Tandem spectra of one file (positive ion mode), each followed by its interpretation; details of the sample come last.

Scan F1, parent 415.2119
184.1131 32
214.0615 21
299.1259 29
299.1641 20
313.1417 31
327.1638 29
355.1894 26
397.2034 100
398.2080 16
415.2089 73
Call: Composition C24H31O6+; not identified further. This scan alone may not settle the call. Retention 450 s.

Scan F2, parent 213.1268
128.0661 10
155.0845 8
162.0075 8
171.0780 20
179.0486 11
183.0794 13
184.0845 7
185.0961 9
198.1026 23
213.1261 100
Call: Ion formula probably C15H17O+. Retention 459 s.

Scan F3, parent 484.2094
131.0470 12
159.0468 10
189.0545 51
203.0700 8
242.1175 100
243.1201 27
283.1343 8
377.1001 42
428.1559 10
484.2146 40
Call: Ion formula probably C30H30NO5+. This scan alone may not settle the call. Retention 462 s.
Peak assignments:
- 189.0545 C11H9O3+
- 203.0700 C12H11O3+
- 242.1175 C15H16NO2+
- 484.2146 precursor

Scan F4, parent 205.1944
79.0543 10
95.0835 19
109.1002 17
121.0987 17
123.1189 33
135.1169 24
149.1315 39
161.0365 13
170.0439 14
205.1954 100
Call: Composition C15H25+; not identified further. Retention 449 s.

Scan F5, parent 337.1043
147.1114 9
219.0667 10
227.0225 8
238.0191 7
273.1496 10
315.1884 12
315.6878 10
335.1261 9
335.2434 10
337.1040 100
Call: Ion formula probably C18H18NaO5+. This ion alone may not settle the call. Retention 454 s.

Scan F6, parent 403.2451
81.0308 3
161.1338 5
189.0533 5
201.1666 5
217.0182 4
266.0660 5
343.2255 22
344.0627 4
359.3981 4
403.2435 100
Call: Likely formula C22H36O5 ([M+Na]+, ion C22H36NaO5+). Retention 458 s.

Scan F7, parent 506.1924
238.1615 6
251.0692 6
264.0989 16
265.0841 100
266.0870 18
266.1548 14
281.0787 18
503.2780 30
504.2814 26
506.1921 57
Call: Ion formula probably C30H29NNaO5+. This ion alone may not settle the call. Retention 461 s.
Peak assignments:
- 251.0692 C16H11O3+
- 264.0989 C15H15NNaO2+
- 265.0841 C15H14NaO3+
- 281.0787 C15H14NaO4+
- 506.1921 precursor

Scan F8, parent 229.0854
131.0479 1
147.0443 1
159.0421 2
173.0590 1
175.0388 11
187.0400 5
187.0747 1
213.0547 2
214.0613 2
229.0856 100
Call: Likely formula C14H12O3 ([M+H]+, ion C14H13O3+). Likely class: Coumarins and derivatives. This scan alone may not settle the call. Retention 454 s.
Peak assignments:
- 147.0443 C9H7O2+ (C5H6O lost)
- 173.0590 C11H9O2+ (C3H4O lost)
- 175.0388 C10H7O3+ (C4H6 lost)
- 187.0747 C12H11O2+ (C2H2O lost)
- 213.0547 C13H9O3+ (CH4 lost)
- 214.0613 C13H10O3+•
- 229.0856 precursor
Ranked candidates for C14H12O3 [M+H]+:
- Seselin, CC1(C)C=Cc2c(ccc3ccc(=O)oc23)O1: 0.08
- angenomalin, C=C(C)C1Cc2c(ccc3ccc(=O)oc23)O1: 0.07
- something else: 0.85

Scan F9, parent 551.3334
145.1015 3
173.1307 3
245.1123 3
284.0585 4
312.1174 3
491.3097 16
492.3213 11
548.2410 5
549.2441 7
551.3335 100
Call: Ion formula probably C32H48NaO6+. Retention 455 s.

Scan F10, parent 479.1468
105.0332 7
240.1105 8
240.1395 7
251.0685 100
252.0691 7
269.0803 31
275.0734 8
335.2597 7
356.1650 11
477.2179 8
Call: Composition C28H24NaO6+; not identified further. This scan alone may not settle the call. Retention 457 s.
Peak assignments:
- 105.0332 C7H5O+
- 251.0685 C14H12NaO3+
- 269.0803 C16H13O4+

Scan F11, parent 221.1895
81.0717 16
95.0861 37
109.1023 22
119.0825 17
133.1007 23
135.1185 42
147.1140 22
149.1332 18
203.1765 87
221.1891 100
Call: Composition C15H25O+; not identified further. Retention 447 s.

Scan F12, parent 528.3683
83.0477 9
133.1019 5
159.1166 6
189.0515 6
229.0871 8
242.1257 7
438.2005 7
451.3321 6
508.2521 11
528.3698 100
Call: Ion formula probably C32H50NO5+. This scan alone may not settle the call. Retention 456 s.

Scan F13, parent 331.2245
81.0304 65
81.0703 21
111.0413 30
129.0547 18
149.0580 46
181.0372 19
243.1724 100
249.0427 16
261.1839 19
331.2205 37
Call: Ion formula probably C19H32NaO3+. This scan alone may not settle the call. Retention 448 s.
Peak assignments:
- 81.0304 C3H6NaO+
- 81.0703 C6H9+
- 111.0413 C4H8NaO2+
- 129.0547 C6H9O3+
- 149.0580 C7H10NaO2+
- 243.1724 C15H24NaO+ (C4H8O2 lost)
- 261.1839 C17H25O2+ (C2H7NaO lost)
- 331.2205 precursor
Ranked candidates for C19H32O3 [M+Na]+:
- CC1=CC2C(CC1OC(=O)C(C)C)C(C)CCC2C(C)(C)O: 0.14
- something else: 0.86

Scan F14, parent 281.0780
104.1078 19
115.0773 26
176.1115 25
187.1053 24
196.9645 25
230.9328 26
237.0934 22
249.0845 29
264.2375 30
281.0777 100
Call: Composition C15H14NaO4+; not identified further. This ion alone may not settle the call. Retention 452 s.

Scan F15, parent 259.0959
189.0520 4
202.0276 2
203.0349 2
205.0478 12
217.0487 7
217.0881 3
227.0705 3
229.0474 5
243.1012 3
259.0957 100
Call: Composition C15H15O4+; not identified further. This scan alone may not settle the call. Retention 449 s.

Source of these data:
Species: Citrus sinensis
Instrument: maXis 4G
Preparation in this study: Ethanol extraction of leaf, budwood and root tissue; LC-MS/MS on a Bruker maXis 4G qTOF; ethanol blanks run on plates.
Material: Roots
Setting: orchard grove
Extract: ethanol
Genotype: rootstock Sour Orange
Strain: Parson Brown scion
Disease rating: 1.5
Health: Survivor
Study: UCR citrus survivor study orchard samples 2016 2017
